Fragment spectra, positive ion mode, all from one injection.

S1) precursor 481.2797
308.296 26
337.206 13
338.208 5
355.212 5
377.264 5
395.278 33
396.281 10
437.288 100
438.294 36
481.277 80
Neutral losses: CO2 to 437.288, C3H2O3 to 395.278. Best ion formula, uncertain: C24H42NaO8+. Another ion of the same compound would help confirm this. It comes off at 415 s.

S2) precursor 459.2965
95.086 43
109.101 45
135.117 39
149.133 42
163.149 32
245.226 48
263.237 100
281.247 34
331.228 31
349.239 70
Main product ions: 349.239 C21H33O4+, 263.237 C18H31O+, 245.226 C18H29+. C24H43O8+; most likely C24H42O8 as [M+H]+. No structure assigned. It comes off at 416 s.

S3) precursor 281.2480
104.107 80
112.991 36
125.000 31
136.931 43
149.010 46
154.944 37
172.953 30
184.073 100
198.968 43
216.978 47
Formula: undetermined. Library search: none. It comes off at 431 s.

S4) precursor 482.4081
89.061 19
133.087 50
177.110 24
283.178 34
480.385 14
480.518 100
Best ion formula, uncertain: C25H56NO7+. This scan alone may not settle the call. Much of the strong signal is not assigned to this ion. It comes off at 490 s.

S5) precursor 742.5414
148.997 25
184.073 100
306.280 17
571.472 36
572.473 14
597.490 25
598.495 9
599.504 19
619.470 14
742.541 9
Best ion formula, uncertain: C41H77NO8P+. It comes off at 508 s.

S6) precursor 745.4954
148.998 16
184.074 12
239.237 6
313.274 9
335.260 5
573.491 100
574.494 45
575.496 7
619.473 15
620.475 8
Best ion formula, uncertain: C40H74O10P+. This scan alone may not settle the call. It comes off at 526 s.

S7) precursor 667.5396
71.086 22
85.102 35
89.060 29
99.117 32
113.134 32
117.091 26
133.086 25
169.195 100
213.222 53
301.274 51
Small ions: 169.195 C12H25+, 117.091 C6H13O2+, 99.117 C7H15+, 89.060 C4H9O2+, 71.086 C5H11+. Formula: undetermined. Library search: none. It comes off at 568 s.

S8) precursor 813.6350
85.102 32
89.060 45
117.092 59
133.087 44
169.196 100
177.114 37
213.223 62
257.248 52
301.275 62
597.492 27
Small ions: 169.196 C12H25+, 133.087 C6H13O3+, 117.092 C6H13O2+, 89.060 C4H9O2+, 85.102 C6H13+. Formula: undetermined. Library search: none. It comes off at 572 s.

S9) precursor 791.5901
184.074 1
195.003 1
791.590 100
Best ion formula, uncertain: C42H84N2O9P+. Another ion of the same compound would help confirm this. It comes off at 575 s.

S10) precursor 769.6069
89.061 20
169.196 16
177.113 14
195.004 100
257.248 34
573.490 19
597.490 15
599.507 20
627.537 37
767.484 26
Small ions: 169.196 C12H25+. Formula: undetermined. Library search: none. It comes off at 575 s.

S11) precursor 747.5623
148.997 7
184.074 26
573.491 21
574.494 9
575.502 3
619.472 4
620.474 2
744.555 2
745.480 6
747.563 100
Formula candidates: C40H80N2O8P+ (score 0.13, explains 87%). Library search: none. It comes off at 580 s.

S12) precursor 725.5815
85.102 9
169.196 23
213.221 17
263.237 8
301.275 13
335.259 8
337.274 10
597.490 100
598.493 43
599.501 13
Small ions: 169.196 C12H25+, 85.102 C6H13+. Formula: undetermined. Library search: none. It comes off at 581 s.

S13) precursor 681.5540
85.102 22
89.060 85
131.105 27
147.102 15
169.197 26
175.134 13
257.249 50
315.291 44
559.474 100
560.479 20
Small ions: 147.102 C7H15O3+, 89.060 C4H9O2+, 85.102 C6H13+. Formula: undetermined. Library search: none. It comes off at 585 s.

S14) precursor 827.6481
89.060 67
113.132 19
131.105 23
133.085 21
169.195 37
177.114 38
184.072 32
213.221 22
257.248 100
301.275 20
Small ions: 169.195 C12H25+, 113.132 C8H17+, 89.060 C4H9O2+. Formula: undetermined. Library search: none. It comes off at 590 s.

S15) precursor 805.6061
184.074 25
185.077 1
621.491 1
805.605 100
Best ion formula, uncertain: C43H86N2O9P+. It comes off at 591 s.

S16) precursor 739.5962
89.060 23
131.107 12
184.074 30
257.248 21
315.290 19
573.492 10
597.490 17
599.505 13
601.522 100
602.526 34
Small ions: 131.107 C7H15O2+, 89.060 C4H9O2+. Formula: undetermined. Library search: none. It comes off at 598 s.

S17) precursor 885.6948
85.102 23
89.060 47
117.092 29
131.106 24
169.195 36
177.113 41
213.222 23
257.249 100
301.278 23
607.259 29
Small ions: 169.195 C12H25+, 117.092 C6H13O2+, 89.060 C4H9O2+. Formula: undetermined. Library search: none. It comes off at 602 s.

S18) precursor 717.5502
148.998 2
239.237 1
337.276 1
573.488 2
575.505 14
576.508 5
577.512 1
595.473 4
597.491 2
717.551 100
Formula candidates: C39H78N2O7P+ (score 0.12, explains 96%). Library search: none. It comes off at 605 s.

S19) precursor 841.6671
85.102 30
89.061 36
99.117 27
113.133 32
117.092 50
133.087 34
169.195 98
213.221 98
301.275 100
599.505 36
Small ions: 169.195 C12H25+, 133.087 C6H13O3+, 117.092 C6H13O2+, 113.133 C8H17+, 89.061 C4H9O2+. Formula: undetermined. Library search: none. It comes off at 607 s.

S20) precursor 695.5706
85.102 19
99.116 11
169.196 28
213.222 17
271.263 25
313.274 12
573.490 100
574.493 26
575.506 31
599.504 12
Small ions: 169.196 C12H25+, 99.116 C7H15+. Formula: undetermined. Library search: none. It comes off at 607 s.

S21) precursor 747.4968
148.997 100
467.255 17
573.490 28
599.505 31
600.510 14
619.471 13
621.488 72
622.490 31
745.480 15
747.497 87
Tentatively CCCCCC=CCC=CCCCCCCCC(=O)OCC(COP(=O)(O)OCC)OC(=O)CCCCCCCC=CCC=CCCCCC or a related isomer (C41H73O8P, [M+Na]+). Class: Glycerophospholipids. It comes off at 611 s.
Possible structures for C41H73O8P [M+Na]+ (probability): CCCCCC=CCC=CCCCCCCCC(=O)OCC(COP(=O)(O)OCC)OC(=O)CCCCCCCC=CCC=CCCCCC, p=0.51; CCCC=CCC=CCCCCCCCC(=O)OCC(COP(=O)(O)OCC)OC(=O)CCCCCCCCCC=CCC=CCCCCC, p=0.07; CCCCC=CCC=CCCCCCCCC(=O)OCC(COP(=O)(O)OCC)OC(=O)CCCCCCCC=CCC=CCCCCCC, p=0.03; something else, p=0.39

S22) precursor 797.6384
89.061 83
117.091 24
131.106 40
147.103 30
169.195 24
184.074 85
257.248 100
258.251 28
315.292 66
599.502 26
Small ions: 169.195 C12H25+, 117.091 C6H13O2+, 89.061 C4H9O2+. Formula: undetermined. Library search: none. It comes off at 613 s.

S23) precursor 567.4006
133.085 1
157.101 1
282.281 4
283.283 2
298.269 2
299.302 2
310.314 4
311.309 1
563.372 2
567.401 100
Small ions: 157.101 C12H13+. Formula: undetermined. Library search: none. It comes off at 617 s.

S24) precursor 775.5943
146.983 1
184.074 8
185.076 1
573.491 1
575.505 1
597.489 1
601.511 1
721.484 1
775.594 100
Peaks explained: 597.489 C39H65O4+, 146.983 C4H4O4P+. Best ion formula, uncertain: C42H84N2O8P+. It comes off at 618 s.

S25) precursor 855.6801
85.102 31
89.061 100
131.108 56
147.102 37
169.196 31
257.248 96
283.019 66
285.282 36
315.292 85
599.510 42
Small ions: 169.196 C12H25+, 147.102 C7H15O3+, 89.061 C4H9O2+, 85.102 C6H13+. Formula: undetermined. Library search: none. It comes off at 625 s.

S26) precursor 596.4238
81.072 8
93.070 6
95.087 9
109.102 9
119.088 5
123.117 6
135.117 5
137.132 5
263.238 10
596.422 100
Small ions: 137.132 C10H17+, 123.117 C9H15+, 109.102 C8H13+, 95.087 C7H11+, 93.070 C7H9+. Formula: undetermined. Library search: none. It comes off at 627 s.

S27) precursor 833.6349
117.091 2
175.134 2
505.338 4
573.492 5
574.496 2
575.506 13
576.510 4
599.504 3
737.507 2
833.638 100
Formula: undetermined. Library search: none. It comes off at 631 s.

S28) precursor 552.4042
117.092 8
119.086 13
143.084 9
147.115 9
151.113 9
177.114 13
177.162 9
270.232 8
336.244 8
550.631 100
Small ions: 119.086 C9H11+, 117.092 C6H13O2+. Formula: undetermined. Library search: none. It comes off at 635 s.

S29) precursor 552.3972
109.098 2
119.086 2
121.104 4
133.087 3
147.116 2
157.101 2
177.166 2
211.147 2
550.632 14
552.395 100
Small ions: 157.101 C12H13+, 147.116 C11H15+, 119.086 C9H11+. Formula: undetermined. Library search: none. It comes off at 636 s.

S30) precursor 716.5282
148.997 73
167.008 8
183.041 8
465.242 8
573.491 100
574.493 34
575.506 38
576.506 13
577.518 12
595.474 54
Neutral losses: C2H8NO4P to 575.506. Assigned ions: 575.506 C37H67O4+, 573.491 C37H65O4+. Best ion formula, uncertain: C39H75NO8P+. It comes off at 640 s.

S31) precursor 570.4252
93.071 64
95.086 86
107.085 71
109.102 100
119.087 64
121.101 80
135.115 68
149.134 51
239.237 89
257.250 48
Small ions: 121.101 C9H13+, 109.102 C8H13+, 107.085 C8H11+, 95.086 C7H11+, 93.071 C7H9+. Formula: undetermined. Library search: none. It comes off at 647 s.

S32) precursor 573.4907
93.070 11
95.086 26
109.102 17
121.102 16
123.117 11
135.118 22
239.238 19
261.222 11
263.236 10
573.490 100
Small ions: 123.117 C9H15+, 121.102 C9H13+, 109.102 C8H13+, 95.086 C7H11+, 93.070 C7H9+. Formula: undetermined. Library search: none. It comes off at 649 s.

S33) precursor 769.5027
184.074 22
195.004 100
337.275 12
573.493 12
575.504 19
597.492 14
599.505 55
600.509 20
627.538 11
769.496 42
Peaks explained: 599.505 C39H67O4+, 337.275 C21H37O3+. Best ion formula, uncertain: C40H75NaO10P+. It comes off at 650 s.

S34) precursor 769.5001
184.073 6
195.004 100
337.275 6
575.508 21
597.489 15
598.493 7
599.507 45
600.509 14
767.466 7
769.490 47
Best ion formula, uncertain: C40H75NaO10P+. It comes off at 683 s.

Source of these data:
Source given for the study: food metagenome
Mass spectrometer: maXis
Study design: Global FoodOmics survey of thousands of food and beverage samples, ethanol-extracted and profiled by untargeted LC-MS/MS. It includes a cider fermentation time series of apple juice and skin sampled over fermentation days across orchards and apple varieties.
Sample metadata: method: C18 reverse phase, positive ESI, maXis Impact HD; material: food
Project: GFOP - Food - Plate1-26;28
